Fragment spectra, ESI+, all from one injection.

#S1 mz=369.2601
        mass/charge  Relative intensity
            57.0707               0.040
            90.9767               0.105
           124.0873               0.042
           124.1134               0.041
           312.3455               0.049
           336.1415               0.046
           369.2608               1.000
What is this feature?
Ion formula C19H38NaO5+; adduct and structure open. Another ion of the same compound would help confirm this. RT 942 s.

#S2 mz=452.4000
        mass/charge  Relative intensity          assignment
            57.0704               0.230             C4H9+
            71.0858               0.296            C5H11+
            79.0459               0.044
            85.1015               0.186            C6H13+
            89.0598               1.000
           103.1016               0.041
           111.1175               0.054            C8H15+
           133.0860               0.488
           177.1122               0.093
           239.1493               0.254         C10H23O6+
           326.3983               0.047
           435.3702               0.074 C24H51O6+ (loss of NH3)
Which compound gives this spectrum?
[M+NH4]+ of C24H50O6; a weak lead is CCCCCCCCCCCCCCOCCOCCOCCOCCOCCO or something close to it. RT 942 s.
Candidates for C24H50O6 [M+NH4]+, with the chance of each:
- 0.54 CCCCCCCCCCCCCCOCCOCCOCCOCCOCCO
- 0.46 none of these

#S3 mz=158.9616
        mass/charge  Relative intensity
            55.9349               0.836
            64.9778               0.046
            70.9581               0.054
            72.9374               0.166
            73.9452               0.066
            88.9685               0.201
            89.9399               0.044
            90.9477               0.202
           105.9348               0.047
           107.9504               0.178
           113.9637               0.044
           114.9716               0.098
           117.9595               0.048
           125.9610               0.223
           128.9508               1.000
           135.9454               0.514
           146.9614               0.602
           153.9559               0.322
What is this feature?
Reads as inorganic or metal-containing ion. RT 947 s.

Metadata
Mass spectrometer: Q-Exactive plus
Sample metadata: run type: standard; method: MS1 resolution 17K, TOP8; dose: 0.01 relative concentration; material: NIST standard mixture
Title: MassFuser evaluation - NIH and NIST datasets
